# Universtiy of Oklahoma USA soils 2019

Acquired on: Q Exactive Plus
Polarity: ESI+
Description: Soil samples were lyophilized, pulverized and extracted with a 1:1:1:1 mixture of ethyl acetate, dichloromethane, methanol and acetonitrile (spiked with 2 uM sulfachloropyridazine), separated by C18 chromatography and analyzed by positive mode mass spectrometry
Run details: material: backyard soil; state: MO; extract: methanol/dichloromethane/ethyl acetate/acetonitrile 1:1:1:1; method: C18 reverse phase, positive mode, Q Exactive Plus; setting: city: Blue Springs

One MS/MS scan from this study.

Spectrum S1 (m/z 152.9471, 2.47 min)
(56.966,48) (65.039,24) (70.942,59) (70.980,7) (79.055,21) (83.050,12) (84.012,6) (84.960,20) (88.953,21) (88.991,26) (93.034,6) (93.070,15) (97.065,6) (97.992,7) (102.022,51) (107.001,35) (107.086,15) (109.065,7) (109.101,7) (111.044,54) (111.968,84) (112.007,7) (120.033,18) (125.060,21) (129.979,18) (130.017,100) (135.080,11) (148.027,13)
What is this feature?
No confident formula. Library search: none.
